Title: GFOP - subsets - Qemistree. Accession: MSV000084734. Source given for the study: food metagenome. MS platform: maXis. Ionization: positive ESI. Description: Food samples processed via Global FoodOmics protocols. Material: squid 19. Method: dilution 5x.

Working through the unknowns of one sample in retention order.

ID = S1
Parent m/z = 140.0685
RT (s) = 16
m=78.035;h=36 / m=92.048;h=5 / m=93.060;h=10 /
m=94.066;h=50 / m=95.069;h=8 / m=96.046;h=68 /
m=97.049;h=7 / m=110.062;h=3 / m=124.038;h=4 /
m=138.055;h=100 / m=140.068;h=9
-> Composition C5H11NNaO2+; not identified further. This ion alone may not settle the call.

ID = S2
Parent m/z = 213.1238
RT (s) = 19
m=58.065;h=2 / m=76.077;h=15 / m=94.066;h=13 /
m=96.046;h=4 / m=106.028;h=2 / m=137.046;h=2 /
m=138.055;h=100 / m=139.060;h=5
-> Tentative composition C10H17N2O3+. This ion alone may not settle the call.
Fragment ions: 138.055 C7H8NO2+ (C3H9NO lost); 96.046 C5H6NO+; 94.066 C6H8N+; 76.077 C3H10NO+

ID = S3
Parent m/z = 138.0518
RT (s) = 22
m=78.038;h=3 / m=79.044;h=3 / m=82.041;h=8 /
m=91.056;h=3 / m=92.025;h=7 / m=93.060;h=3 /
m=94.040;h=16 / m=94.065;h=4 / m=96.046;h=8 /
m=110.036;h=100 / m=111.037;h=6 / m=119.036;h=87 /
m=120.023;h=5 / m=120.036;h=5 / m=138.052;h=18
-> No annotation.

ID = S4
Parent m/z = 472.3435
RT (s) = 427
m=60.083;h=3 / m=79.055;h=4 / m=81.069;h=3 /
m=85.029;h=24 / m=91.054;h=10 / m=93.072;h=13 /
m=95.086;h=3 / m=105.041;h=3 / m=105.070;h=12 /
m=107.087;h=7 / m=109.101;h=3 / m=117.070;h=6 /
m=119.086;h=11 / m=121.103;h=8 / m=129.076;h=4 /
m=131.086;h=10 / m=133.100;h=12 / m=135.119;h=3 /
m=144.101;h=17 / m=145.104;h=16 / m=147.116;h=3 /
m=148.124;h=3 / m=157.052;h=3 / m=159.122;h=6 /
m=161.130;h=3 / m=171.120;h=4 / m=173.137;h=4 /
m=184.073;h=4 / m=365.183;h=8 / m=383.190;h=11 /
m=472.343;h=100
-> Composition C29H46NO4+; not identified further. This scan alone may not settle the call.

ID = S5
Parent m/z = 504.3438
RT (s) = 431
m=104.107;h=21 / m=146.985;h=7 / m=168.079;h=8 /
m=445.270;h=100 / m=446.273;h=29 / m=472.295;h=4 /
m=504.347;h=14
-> Tentatively the lipid LPC O-16:0 (C24H52NO6P, [M+Na]+).
Fragment ions: 504.347 precursor; 445.270 C21H43NaO6P+ (C3H9N lost); 146.985 C4H4O4P+; 104.107 C5H14NO+

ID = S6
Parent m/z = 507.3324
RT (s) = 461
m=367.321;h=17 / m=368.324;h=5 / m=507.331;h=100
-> Tentative composition C27H48NaO7+. This ion alone may not settle the call.

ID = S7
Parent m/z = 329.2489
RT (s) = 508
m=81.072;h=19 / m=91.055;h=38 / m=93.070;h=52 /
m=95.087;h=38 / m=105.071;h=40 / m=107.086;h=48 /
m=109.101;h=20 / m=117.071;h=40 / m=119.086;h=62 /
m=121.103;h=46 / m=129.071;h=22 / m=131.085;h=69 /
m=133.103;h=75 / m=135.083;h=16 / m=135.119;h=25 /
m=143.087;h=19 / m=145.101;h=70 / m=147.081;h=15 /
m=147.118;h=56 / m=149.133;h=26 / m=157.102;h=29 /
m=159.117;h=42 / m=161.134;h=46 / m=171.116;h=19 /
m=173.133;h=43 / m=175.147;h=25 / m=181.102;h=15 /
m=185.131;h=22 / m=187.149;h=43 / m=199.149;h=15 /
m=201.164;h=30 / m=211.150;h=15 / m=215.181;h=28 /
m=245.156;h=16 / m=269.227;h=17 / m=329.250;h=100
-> Composition C22H33O2+; not identified further. Likely class: Fatty Acyls.
Fragment ions: 329.250 precursor; 269.227 C20H29+ (C2H4O2 lost); 245.156 C16H21O2+ (C6H12 lost); 215.181 C16H23+; 211.150 C16H19+; 199.149 C15H19+; 187.149 C14H19+; 173.133 C13H17+; 161.134 C12H17+; 159.117 C12H15+; 157.102 C12H13+; 149.133 C11H17+; 147.118 C11H15+; 147.081 C10H11O+; 145.101 C11H13+; 143.087 C11H11+; 135.119 C10H15+; 129.071 C10H9+; 121.103 C9H13+; 119.086 C9H11+; 117.071 C9H9+; 109.101 C8H13+; 107.086 C8H11+; 105.071 C8H9+; 95.087 C7H11+; 93.070 C7H9+; 91.055 C7H7+

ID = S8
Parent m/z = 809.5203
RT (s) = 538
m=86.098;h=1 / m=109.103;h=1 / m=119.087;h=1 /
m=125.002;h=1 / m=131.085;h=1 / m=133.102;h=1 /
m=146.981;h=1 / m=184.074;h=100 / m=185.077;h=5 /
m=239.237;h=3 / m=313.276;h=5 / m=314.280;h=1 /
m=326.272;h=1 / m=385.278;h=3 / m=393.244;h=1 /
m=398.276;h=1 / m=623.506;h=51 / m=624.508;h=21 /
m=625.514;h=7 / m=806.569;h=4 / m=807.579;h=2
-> Probably PS 38:6, C44H74NO10P, as [M+H]+. What was isolated is the M+1 isotope of that ion.
